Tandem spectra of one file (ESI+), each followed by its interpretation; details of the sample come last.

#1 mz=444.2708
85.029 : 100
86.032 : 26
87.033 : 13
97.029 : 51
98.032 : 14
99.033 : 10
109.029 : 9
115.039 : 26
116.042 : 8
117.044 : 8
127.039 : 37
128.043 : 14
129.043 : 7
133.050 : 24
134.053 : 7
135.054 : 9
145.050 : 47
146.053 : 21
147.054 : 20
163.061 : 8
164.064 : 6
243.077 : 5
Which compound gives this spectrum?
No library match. Formula: undetermined. Small ions: 145.050 C6H9O4+, 133.050 C5H9O4+, 127.039 C6H7O3+, 115.039 C5H7O3+, 109.029 C6H5O2+, 97.029 C5H5O2+, 85.029 C4H5O2+. Observed at 3.0 min.

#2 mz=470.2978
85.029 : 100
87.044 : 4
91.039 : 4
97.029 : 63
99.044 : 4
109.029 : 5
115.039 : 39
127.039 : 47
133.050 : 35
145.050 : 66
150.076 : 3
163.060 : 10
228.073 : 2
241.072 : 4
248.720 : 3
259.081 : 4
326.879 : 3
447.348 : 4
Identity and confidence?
C21H44NO10+; most likely C21H40O10 as [M+NH4]+. No structure assigned. Observed at 3.7 min.
Assigned peaks: 163.060 = C6H11O5+; 145.050 = C6H9O4+; 133.050 = C5H9O4+; 127.039 = C6H7O3+; 115.039 = C5H7O3+; 109.029 = C6H5O2+; 99.044 = C5H7O2+; 97.029 = C5H5O2+; 85.029 = C4H5O2+

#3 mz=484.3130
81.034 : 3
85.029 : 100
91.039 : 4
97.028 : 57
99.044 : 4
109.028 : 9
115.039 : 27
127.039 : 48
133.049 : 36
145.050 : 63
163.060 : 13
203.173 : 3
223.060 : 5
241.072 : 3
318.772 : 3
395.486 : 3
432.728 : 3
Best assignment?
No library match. Formula: undetermined. Small ions: 145.050 C6H9O4+, 127.039 C6H7O3+, 115.039 C5H7O3+, 109.028 C6H5O2+, 97.028 C5H5O2+, 85.029 C4H5O2+. Observed at 4.1 min.

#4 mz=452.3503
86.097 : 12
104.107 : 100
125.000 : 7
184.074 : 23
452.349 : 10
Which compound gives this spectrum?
[M+H]+ of C23H50NO5P; a weak lead is 8-decoxyoctyl 2-(trimethylazaniumyl)ethyl phosphate, CCCCCCCCCCOCCCCCCCCOP(=O)([O-])OCC[N+](C)(C)C or something close to it. Observed at 5.0 min.
Assigned peaks: 452.349 = C23H51NO5P+ (precursor); 184.074 = C5H15NO4P+; 125.000 = C2H6O4P+; 104.107 = C5H14NO+; 86.097 = C5H12N+

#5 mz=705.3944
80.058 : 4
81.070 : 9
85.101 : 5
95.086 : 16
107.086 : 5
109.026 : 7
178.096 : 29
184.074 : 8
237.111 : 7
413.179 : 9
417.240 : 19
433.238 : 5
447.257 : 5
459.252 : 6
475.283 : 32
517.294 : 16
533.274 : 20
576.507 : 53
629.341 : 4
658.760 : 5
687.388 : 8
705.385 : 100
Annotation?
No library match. Formula: undetermined. Small ions: 107.086 C8H11+, 95.086 C7H11+, 85.101 C6H13+, 81.070 C6H9+. Observed at 5.1 min.

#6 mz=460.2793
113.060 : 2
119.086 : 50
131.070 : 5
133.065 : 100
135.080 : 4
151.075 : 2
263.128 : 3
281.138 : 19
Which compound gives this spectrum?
Tentatively the lipid LPE O-16:1 (C21H44NO6P, [M+Na]+). This ion alone may not settle the call. Observed at 5.1 min.
Assigned peaks: 135.080 = C9H11O+; 133.065 = C9H9O+; 131.070 = C6H11O3+; 119.086 = C9H11+

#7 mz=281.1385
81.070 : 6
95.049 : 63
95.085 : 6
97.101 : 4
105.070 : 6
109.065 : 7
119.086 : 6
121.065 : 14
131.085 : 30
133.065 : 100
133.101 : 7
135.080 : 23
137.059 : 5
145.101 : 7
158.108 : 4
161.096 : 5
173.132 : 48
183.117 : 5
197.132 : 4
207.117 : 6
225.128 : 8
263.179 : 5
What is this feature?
C15H21O5+; most likely C15H20O5 as [M+H]+. No structure assigned. Observed at 5.1 min.
Candidates for C15H20O5 [M+H]+, with the chance of each: 0.07 CC(C)C1C2OC(=O)C1C1CCC3(C)C(=O)OC13C2O; 0.06 Phaseic acid, CC(C=CC1(O)C2(C)COC1(C)CC(=O)C2)=CC(=O)O; 0.87 not listed
Assigned peaks: 183.117 = C14H15+ (CH6O5 lost); 173.132 = C13H17+; 161.096 = C11H13O+; 145.101 = C11H13+; 137.059 = C8H9O2+; 135.080 = C9H11O+; 133.101 = C10H13+; 133.065 = C9H9O+; 131.085 = C10H11+; 121.065 = C8H9O+; 119.086 = C9H11+; 109.065 = C7H9O+; 105.070 = C8H9+; 95.085 = C7H11+; 95.049 = C6H7O+; 81.070 = C6H9+

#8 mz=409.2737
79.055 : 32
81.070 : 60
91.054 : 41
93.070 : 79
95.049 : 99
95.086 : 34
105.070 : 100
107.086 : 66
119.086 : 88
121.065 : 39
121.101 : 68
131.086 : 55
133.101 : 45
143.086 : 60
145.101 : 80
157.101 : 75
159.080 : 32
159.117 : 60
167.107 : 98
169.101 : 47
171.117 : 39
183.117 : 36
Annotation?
C27H37O3+; most likely C27H36O3 as [M+H]+. No structure assigned. Observed at 5.1 min.
Candidates for C27H36O3 [M+H]+, with the chance of each: 0.16 Apo-10'-violaxanthal, CC(C=CC=O)=CC=CC=C(C)C=CC=C(C)C=CC12OC1(C)CC(O)CC2(C)C; 0.07 CC(C=CC=O)=CC=CC=C(C)C=CC=C(C)C1C=C2C(C)(C)CC(O)CC2(C)O1 (in silico); 0.77 not listed
Assigned peaks: 183.117 = C14H15+; 171.117 = C13H15+; 169.101 = C13H13+; 167.107 = C10H15O2+; 159.117 = C12H15+; 159.080 = C11H11O+; 157.101 = C12H13+; 145.101 = C11H13+; 143.086 = C11H11+; 133.101 = C10H13+; 131.086 = C10H11+; 121.101 = C9H13+; 121.065 = C8H9O+; 119.086 = C9H11+; 107.086 = C8H11+; 105.070 = C8H9+; 95.086 = C7H11+; 95.049 = C6H7O+; 93.070 = C7H9+; 91.054 = C7H7+; 81.070 = C6H9+; 79.055 = C6H7+

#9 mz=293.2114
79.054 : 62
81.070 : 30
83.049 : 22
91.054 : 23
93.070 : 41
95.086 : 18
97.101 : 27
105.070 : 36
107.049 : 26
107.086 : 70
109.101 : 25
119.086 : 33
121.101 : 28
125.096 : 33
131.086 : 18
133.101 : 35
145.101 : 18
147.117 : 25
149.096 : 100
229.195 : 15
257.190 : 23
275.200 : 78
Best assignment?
Tentatively the lipid FA 18:4;O (C18H28O3, [M+H]+). Observed at 5.1 min.
Assigned peaks: 275.200 = C18H27O2+ (H2O lost); 257.190 = C18H25O+ (2 H2O lost); 229.195 = C17H25+ (CH2O2 + H2O lost); 149.096 = C10H13O+; 147.117 = C11H15+; 145.101 = C11H13+; 133.101 = C10H13+; 131.086 = C10H11+; 125.096 = C8H13O+; 121.101 = C9H13+; 119.086 = C9H11+; 109.101 = C8H13+; 107.086 = C8H11+; 107.049 = C7H7O+; 105.070 = C8H9+; 97.101 = C7H13+; 95.086 = C7H11+; 93.070 = C7H9+; 91.054 = C7H7+; 83.049 = C5H7O+; 81.070 = C6H9+; 79.054 = C6H7+

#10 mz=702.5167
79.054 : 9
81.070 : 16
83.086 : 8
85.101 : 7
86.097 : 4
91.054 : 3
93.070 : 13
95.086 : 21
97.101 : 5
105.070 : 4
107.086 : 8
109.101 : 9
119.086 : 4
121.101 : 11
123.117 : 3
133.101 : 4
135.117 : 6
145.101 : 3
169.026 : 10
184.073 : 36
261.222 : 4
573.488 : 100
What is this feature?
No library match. Formula: undetermined. Small ions: 135.117 C10H15+, 121.101 C9H13+, 109.101 C8H13+, 107.086 C8H11+, 97.101 C7H13+, 95.086 C7H11+, 93.070 C7H9+, 85.101 C6H13+, 83.086 C6H11+, 81.070 C6H9+, 79.054 C6H7+. Observed at 5.2 min.

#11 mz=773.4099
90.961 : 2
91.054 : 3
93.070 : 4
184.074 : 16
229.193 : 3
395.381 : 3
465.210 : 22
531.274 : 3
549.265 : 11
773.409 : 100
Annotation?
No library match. Formula: undetermined. Small ions: 93.070 C7H9+, 91.054 C7H7+. Observed at 5.2 min.

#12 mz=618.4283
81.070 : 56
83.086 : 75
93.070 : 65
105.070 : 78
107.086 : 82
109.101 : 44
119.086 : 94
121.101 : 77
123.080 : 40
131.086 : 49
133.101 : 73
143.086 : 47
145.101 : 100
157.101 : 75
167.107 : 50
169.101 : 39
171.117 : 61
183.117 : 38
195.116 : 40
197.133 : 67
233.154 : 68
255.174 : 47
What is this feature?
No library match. Formula candidates: C36H61NO5P+, score 0.18. Small ions: 171.117 C13H15+, 157.101 C12H13+, 145.101 C11H13+, 143.086 C11H11+, 133.101 C10H13+, 131.086 C10H11+, 123.080 C8H11O+, 121.101 C9H13+, 119.086 C9H11+, 109.101 C8H13+, 107.086 C8H11+, 105.070 C8H9+, 93.070 C7H9+, 83.086 C6H11+, 81.070 C6H9+. Observed at 5.2 min.

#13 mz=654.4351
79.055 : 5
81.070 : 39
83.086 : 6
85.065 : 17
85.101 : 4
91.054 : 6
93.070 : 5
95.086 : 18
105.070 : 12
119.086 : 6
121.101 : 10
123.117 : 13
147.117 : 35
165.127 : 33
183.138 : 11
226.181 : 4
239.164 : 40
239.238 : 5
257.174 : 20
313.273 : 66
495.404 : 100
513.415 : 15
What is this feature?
Best ion formula, uncertain: C32H65NO10P+. This ion alone may not settle the call. Observed at 5.2 min.
Assigned peaks: 513.415 = C30H57O6+; 495.404 = C30H55O5+; 257.174 = C14H25O4+; 239.238 = C16H31O+; 239.164 = C14H23O3+; 226.181 = C13H24NO2+; 183.138 = C11H19O2+; 165.127 = C11H17O+; 147.117 = C11H15+; 123.117 = C9H15+; 121.101 = C9H13+; 119.086 = C9H11+; 105.070 = C8H9+; 95.086 = C7H11+; 93.070 = C7H9+; 91.054 = C7H7+; 85.101 = C6H13+; 85.065 = C5H9O+; 83.086 = C6H11+; 81.070 = C6H9+; 79.055 = C6H7+

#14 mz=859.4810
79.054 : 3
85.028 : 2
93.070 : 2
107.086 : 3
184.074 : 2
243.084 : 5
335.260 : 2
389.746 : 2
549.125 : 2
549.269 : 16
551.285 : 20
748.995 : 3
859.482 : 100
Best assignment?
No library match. Formula: undetermined. Small ions: 107.086 C8H11+, 93.070 C7H9+, 85.028 C4H5O2+, 79.054 C6H7+. Observed at 5.3 min.

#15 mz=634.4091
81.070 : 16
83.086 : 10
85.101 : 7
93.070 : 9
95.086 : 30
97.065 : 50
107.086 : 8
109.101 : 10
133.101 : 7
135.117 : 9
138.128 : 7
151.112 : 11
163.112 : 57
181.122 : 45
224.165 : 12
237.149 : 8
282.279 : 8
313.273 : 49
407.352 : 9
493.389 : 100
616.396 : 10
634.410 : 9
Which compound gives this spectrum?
Best ion formula, uncertain: C32H61NO9P+. Observed at 5.3 min.
Assigned peaks: 634.410 = C32H61NO9P+ (precursor); 616.396 = C32H59NO8P+ (H2O lost); 493.389 = C30H53O5+; 407.352 = C26H47O3+; 313.273 = C19H37O3+; 282.279 = C18H36NO+; 237.149 = C14H21O3+; 224.165 = C13H22NO2+; 181.122 = C11H17O2+; 163.112 = C11H15O+; 151.112 = C10H15O+; 138.128 = C9H16N+; 135.117 = C10H15+; 133.101 = C10H13+; 109.101 = C8H13+; 107.086 = C8H11+; 97.065 = C6H9O+; 95.086 = C7H11+; 93.070 = C7H9+; 85.101 = C6H13+; 83.086 = C6H11+; 81.070 = C6H9+

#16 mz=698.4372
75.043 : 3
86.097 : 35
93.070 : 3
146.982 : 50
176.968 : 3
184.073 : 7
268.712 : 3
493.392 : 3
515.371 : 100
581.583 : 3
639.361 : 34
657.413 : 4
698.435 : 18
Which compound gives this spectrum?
Best ion formula, uncertain: C35H66NNaO9P+. Observed at 5.3 min.
Assigned peaks: 698.435 = C35H66NNaO9P+ (precursor); 657.413 = C35H62O9P+ (H4NNa lost); 146.982 = C2H5NaO4P+; 86.097 = C5H12N+

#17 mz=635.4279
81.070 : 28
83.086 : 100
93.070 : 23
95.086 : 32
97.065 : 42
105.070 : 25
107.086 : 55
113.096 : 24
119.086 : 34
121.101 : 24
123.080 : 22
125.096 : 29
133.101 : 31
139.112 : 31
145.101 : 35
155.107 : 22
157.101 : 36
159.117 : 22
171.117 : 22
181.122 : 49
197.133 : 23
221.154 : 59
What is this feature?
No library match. Formula candidates: C35H59N2O8+, score 0.61. Assuming C35H59N2O8+: assigned ions: 221.154 C14H21O2+, 197.133 C15H17+, 181.122 C11H17O2+, 171.117 C13H15+, 159.117 C12H15+, 157.101 C12H13+, 155.107 C9H15O2+, 145.101 C11H13+, 139.112 C9H15O+, 133.101 C10H13+, 125.096 C8H13O+, 123.080 C8H11O+, 121.101 C9H13+, 119.086 C9H11+, 113.096 C7H13O+, 107.086 C8H11+, 105.070 C8H9+, 97.065 C6H9O+, 95.086 C7H11+, 93.070 C7H9+, 83.086 C6H11+, 81.070 C6H9+. Observed at 5.3 min.

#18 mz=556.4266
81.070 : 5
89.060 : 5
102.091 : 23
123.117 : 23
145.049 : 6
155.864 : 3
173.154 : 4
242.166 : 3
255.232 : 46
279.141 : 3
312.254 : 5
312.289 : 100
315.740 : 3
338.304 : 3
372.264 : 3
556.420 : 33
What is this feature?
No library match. Formula: undetermined. Small ions: 123.117 C9H15+, 102.091 C5H12NO+, 89.060 C4H9O2+, 81.070 C6H9+. Observed at 5.3 min.

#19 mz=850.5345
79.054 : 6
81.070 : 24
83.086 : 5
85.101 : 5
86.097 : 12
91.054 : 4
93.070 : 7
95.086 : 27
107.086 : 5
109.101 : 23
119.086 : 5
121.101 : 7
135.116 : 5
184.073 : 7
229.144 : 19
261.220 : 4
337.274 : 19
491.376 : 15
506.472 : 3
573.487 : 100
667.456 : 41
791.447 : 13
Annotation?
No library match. Formula: undetermined. Small ions: 121.101 C9H13+, 119.086 C9H11+, 109.101 C8H13+, 107.086 C8H11+, 95.086 C7H11+, 93.070 C7H9+, 86.097 C5H12N+, 83.086 C6H11+, 81.070 C6H9+, 79.054 C6H7+. Observed at 5.3 min.

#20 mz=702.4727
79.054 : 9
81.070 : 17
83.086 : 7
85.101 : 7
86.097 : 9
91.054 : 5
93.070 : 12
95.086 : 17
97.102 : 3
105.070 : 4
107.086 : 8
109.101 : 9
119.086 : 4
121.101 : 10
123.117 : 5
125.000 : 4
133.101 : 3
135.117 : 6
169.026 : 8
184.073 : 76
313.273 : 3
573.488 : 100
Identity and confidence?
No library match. Formula candidates: C37H69NO9P+, score 0.28. Small ions: 135.117 C10H15+, 121.101 C9H13+, 109.101 C8H13+, 107.086 C8H11+, 95.086 C7H11+, 93.070 C7H9+, 86.097 C5H12N+, 85.101 C6H13+, 83.086 C6H11+, 81.070 C6H9+, 79.054 C6H7+. Observed at 5.3 min.

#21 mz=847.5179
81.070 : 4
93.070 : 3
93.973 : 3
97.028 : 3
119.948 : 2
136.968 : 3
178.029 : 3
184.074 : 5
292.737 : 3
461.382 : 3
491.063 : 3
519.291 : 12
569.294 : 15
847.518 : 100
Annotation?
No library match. Formula: undetermined. Small ions: 97.028 C5H5O2+, 93.070 C7H9+, 81.070 C6H9+. Observed at 5.4 min.

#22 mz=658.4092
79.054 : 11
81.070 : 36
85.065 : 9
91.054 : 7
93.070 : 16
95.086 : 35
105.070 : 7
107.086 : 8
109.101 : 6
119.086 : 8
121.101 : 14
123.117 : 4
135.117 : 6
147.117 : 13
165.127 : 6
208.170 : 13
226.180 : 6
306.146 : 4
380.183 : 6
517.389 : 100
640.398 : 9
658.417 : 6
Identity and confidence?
Best ion formula, uncertain: C34H61NO9P+. Observed at 5.4 min.
Assigned peaks: 640.398 = C34H59NO8P+ (H2O lost); 517.389 = C32H53O5+; 380.183 = C16H31NO7P+; 226.180 = C13H24NO2+; 208.170 = C13H22NO+; 165.127 = C11H17O+; 147.117 = C11H15+; 135.117 = C10H15+; 121.101 = C9H13+; 119.086 = C9H11+; 109.101 = C8H13+; 107.086 = C8H11+; 105.070 = C8H9+; 95.086 = C7H11+; 93.070 = C7H9+; 91.054 = C7H7+; 85.065 = C5H9O+; 81.070 = C6H9+; 79.054 = C6H7+

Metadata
Sample origin: Cucumis melo
Mass spectrometer: Q Exactive
This injection: treatment: Bacillus FZB42; material: leaf 1
Title: bacterized plants
